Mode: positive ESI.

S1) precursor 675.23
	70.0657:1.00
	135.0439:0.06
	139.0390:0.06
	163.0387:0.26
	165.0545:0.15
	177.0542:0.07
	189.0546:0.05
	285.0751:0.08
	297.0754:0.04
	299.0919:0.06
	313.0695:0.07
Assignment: Small ions: 139.0390 C7H7O3+, 70.0657 C4H8N+. Retention time: 1.1 min.

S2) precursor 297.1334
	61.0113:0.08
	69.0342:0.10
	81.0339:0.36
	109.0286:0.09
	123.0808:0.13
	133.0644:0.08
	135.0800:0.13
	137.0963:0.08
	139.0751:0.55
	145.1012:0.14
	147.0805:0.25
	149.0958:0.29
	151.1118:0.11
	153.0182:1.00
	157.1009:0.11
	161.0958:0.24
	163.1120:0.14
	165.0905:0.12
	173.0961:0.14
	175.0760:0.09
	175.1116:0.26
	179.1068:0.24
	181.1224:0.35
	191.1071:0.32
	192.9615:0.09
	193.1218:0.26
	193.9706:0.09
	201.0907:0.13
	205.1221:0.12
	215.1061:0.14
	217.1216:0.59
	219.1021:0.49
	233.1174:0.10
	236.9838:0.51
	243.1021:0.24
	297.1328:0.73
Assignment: Small ions: 163.1120 C11H15O+, 157.1009 C12H13+, 151.1118 C10H15O+, 149.0958 C10H13O+, 145.1012 C11H13+, 137.0963 C9H13O+, 123.0808 C8H11O+, 109.0286 C6H5O2+, 81.0339 C5H5O+. Retention time: 1.2 min.

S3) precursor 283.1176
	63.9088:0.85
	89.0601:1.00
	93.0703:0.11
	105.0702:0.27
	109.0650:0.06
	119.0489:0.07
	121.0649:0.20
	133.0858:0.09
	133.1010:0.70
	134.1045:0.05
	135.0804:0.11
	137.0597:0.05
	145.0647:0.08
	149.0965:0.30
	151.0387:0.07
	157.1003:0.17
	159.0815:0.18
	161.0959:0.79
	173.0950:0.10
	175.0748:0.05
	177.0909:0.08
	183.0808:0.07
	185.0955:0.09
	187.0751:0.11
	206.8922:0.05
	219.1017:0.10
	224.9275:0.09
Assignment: Small ions: 149.0965 C10H13O+, 135.0804 C9H11O+, 133.1010 C10H13+, 133.0858 C6H13O3+, 121.0649 C8H9O+, 119.0489 C8H7O+, 109.0650 C7H9O+, 105.0702 C8H9+, 93.0703 C7H9+, 89.0601 C4H9O2+. Retention time: 1.3 min.

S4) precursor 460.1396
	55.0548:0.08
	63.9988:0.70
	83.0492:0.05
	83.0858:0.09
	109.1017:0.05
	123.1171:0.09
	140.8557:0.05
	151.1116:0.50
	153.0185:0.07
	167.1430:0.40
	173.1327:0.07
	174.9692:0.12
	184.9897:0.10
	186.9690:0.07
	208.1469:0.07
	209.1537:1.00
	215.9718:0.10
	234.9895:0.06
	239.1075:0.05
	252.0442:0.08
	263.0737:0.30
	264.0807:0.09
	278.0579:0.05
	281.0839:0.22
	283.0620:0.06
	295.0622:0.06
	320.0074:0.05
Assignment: Small ions: 173.1327 C13H17+, 167.1430 C11H19O+, 151.1116 C10H15O+, 123.1171 C9H15+, 109.1017 C8H13+, 83.0858 C6H11+, 83.0492 C5H7O+, 55.0548 C4H7+. Retention time: 1.4 min.

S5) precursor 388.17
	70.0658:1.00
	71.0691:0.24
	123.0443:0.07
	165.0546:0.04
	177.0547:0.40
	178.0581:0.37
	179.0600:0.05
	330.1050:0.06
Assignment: Small ions: 123.0443 C7H7O2+, 70.0658 C4H8N+. Retention time: 1.4 min.

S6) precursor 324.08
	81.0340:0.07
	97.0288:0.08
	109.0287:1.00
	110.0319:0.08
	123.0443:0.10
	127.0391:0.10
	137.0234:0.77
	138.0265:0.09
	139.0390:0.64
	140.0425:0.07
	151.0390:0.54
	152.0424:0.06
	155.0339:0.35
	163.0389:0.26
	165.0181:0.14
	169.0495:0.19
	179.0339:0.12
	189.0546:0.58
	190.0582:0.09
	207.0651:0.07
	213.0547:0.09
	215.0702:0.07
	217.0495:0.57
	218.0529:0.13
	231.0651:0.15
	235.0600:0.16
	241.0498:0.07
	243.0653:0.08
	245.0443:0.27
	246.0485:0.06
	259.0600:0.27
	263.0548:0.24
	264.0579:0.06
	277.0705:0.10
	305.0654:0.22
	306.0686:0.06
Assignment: C15H15O8+; most likely C15H14O8 as [M+H]+. No structure assigned. What was isolated is the M+1 isotope of that ion. (p = 0.71). Retention time: 1.4 min.

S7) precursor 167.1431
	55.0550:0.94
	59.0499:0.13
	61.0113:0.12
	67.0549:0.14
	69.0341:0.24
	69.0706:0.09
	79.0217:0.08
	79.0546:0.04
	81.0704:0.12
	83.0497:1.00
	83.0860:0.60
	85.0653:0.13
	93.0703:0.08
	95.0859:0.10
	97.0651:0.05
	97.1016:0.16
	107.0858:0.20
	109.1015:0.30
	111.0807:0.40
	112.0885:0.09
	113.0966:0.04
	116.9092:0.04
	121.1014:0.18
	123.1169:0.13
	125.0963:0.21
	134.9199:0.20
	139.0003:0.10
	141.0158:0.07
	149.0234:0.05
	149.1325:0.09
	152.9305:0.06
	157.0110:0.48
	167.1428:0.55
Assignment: Small ions: 149.1325 C11H17+, 125.0963 C8H13O+, 123.1169 C9H15+, 121.1014 C9H13+, 111.0807 C7H11O+, 109.1015 C8H13+, 107.0858 C8H11+, 97.1016 C7H13+, 97.0651 C6H9O+, 95.0859 C7H11+, 93.0703 C7H9+, 85.0653 C5H9O+, 83.0860 C6H11+, 83.0497 C5H7O+, 81.0704 C6H9+, 69.0341 C4H5O+, 67.0549 C5H7+. Retention time: 1.6 min.

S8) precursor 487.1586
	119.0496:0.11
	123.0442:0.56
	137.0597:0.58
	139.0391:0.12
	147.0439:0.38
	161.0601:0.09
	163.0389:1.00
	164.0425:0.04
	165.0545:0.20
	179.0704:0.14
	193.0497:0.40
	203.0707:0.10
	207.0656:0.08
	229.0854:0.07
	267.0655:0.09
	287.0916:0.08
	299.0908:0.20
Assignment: Small ions: 139.0391 C7H7O3+, 123.0442 C7H7O2+. Retention time: 1.7 min.

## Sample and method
Species: Euphorbiaceae
Mass spectrometer: Q-Exactive Plus
Study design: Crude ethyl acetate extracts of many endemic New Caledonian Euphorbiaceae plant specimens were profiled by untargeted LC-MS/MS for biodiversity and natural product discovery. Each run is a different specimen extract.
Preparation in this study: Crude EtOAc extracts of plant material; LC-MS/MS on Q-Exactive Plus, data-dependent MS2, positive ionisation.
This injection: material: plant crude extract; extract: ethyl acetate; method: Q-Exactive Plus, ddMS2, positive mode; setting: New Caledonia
Data set: New Caledonian Euphorbiaceae part2
Accession: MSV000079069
